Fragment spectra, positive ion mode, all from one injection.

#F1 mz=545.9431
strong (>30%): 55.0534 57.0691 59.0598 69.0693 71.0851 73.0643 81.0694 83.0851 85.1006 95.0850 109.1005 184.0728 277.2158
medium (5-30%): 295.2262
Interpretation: Small ions: 83.0851 C6H11+, 71.0851 C5H11+. Observed at 15.4 min.

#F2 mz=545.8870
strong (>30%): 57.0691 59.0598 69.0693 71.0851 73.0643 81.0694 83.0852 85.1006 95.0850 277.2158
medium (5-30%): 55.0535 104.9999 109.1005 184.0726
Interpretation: Small ions: 83.0852 C6H11+, 71.0851 C5H11+. Observed at 15.4 min.

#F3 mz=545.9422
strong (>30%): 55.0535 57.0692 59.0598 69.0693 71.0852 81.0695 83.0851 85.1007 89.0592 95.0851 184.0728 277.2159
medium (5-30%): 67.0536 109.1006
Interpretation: Small ions: 83.0851 C6H11+, 71.0852 C5H11+. Observed at 15.3 min.

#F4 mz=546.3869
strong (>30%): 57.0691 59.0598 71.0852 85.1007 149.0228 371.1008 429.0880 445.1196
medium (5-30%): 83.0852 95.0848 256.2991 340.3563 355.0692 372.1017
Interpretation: Small ions: 83.0852 C6H11+, 71.0852 C5H11+. Observed at 15.3 min.

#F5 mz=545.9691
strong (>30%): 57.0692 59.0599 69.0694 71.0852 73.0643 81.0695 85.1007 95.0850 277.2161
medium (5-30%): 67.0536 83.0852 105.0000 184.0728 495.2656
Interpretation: Small ions: 83.0852 C6H11+, 81.0695 C6H9+, 71.0852 C5H11+. Observed at 15.4 min.

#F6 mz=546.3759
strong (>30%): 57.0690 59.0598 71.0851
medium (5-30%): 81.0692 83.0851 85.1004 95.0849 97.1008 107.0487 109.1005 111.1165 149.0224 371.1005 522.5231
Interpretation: Small ions: 111.1165 C8H15+, 97.1008 C7H13+, 71.0851 C5H11+. Observed at 15.5 min.

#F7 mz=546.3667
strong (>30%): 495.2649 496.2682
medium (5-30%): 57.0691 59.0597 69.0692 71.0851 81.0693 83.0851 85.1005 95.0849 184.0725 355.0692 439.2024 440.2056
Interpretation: Ion formula probably C25H56NO9S+. This spectrum alone may not be enough to confirm it. Much of the strong signal is not assigned to this ion. Observed at 15.4 min.

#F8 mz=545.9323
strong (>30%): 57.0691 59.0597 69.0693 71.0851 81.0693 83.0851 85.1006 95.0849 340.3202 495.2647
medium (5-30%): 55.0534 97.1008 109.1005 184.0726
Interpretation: Small ions: 97.1008 C7H13+, 71.0851 C5H11+. Observed at 15.5 min.

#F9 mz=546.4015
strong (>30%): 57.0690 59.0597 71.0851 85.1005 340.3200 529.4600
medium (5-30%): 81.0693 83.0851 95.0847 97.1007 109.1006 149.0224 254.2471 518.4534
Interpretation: Unknown. Observed at 15.5 min.

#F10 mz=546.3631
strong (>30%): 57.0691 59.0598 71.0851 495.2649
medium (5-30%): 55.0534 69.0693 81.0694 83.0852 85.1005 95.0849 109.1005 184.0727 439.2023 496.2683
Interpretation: Small ions: 83.0852 C6H11+, 71.0851 C5H11+. Observed at 15.5 min.

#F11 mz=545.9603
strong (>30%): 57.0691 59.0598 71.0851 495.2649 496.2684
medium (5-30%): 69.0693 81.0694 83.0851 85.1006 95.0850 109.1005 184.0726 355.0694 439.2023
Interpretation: Small ions: 71.0851 C5H11+. Observed at 15.4 min.

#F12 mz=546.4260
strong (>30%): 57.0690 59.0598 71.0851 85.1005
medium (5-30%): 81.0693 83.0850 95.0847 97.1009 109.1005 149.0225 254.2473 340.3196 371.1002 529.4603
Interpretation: Small ions: 97.1009 C7H13+. Observed at 15.5 min.

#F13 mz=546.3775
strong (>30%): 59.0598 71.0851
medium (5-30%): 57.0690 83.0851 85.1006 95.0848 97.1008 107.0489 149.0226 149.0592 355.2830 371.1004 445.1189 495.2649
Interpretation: Small ions: 107.0489 C7H7O+, 97.1008 C7H13+, 83.0851 C6H11+. Observed at 15.4 min.

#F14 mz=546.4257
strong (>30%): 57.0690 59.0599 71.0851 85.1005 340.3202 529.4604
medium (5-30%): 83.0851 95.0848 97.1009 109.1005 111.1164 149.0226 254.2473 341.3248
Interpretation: Small ions: 97.1009 C7H13+, 71.0851 C5H11+. Observed at 15.5 min.

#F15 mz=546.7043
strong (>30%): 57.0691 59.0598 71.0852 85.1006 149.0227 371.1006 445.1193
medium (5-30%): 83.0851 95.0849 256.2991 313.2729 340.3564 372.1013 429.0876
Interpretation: Small ions: 71.0852 C5H11+. Observed at 15.3 min.

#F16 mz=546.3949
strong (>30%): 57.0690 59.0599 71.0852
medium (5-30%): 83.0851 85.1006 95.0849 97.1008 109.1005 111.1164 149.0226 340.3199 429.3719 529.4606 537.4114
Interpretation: Small ions: 97.1008 C7H13+, 71.0852 C5H11+. Observed at 15.5 min.

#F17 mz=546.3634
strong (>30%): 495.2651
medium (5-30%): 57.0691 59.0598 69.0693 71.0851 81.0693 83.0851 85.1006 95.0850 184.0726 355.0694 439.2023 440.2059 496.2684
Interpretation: Small ions: 83.0851 C6H11+, 71.0851 C5H11+. Observed at 15.4 min.

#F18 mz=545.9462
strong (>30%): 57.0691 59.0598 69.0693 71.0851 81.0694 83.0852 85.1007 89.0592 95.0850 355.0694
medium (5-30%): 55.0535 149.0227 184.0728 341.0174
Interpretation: Small ions: 83.0852 C6H11+, 71.0851 C5H11+. Observed at 15.3 min.

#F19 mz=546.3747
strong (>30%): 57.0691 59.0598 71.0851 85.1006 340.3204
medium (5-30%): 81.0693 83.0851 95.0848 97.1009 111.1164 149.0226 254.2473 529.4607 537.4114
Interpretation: Small ions: 97.1009 C7H13+. Observed at 15.5 min.

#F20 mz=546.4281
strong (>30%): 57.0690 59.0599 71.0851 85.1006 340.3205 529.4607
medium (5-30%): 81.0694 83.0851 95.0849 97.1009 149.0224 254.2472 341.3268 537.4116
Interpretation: Small ions: 97.1009 C7H13+, 83.0851 C6H11+. Observed at 15.5 min.

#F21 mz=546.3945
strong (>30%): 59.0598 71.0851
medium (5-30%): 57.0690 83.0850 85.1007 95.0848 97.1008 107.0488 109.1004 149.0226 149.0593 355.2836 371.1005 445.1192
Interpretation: Small ions: 107.0488 C7H7O+, 97.1008 C7H13+, 71.0851 C5H11+. Observed at 15.4 min.

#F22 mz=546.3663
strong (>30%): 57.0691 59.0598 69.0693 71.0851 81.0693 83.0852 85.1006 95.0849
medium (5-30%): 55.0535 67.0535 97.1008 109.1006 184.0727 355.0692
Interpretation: Ion formula probably C25H56NO9S+. This spectrum alone may not be enough to confirm it. Observed at 15.5 min.
Chance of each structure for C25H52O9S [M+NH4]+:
44% CCCCCCCCCCCCCCCOCCOCCOCCOCCOCCOS(=O)(=O)O
56% something else
Peaks:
184.0727 C9H12O4+•
109.1006 C8H13+
97.1008 C7H13+
95.0849 C7H11+
85.1006 C6H13+
83.0852 C6H11+
81.0693 C6H9+
71.0851 C5H11+
69.0693 C5H9+
67.0535 C5H7+
57.0691 C4H9+
55.0535 C4H7+

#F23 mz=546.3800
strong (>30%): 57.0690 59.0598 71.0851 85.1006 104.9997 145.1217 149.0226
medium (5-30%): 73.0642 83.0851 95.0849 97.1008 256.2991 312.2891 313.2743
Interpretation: Small ions: 97.1008 C7H13+, 83.0851 C6H11+, 71.0851 C5H11+. Observed at 15.4 min.

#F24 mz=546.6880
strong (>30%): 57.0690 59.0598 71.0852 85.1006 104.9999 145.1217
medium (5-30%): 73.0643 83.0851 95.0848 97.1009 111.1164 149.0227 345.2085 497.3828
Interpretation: Small ions: 111.1164 C8H15+, 97.1009 C7H13+, 83.0851 C6H11+, 71.0852 C5H11+. Observed at 15.4 min.

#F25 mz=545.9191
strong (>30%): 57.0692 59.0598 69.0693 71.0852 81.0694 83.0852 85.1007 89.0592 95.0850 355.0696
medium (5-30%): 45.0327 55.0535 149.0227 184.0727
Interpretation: Small ions: 83.0852 C6H11+, 71.0852 C5H11+. Observed at 15.3 min.

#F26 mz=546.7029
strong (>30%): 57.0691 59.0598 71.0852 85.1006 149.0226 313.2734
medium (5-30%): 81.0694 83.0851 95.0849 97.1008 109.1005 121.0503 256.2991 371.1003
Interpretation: Small ions: 97.1008 C7H13+, 83.0851 C6H11+, 71.0852 C5H11+. Observed at 15.3 min.

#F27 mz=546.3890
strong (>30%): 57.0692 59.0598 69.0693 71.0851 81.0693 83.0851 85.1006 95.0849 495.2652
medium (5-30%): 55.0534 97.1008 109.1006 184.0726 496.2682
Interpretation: Small ions: 97.1008 C7H13+, 71.0851 C5H11+. Observed at 15.5 min.

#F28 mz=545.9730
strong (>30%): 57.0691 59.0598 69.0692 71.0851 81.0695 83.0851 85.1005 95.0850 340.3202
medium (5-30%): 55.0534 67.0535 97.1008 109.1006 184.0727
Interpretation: Small ions: 97.1008 C7H13+, 71.0851 C5H11+. Observed at 15.5 min.

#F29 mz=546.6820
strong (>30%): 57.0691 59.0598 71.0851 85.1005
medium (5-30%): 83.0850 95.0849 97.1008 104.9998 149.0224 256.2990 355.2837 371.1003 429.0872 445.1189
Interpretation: Small ions: 97.1008 C7H13+, 71.0851 C5H11+. Observed at 15.4 min.

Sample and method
Species named by the depositors: Water
Run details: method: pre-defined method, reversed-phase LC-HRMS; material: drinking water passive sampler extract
Keywords: Network
Accession: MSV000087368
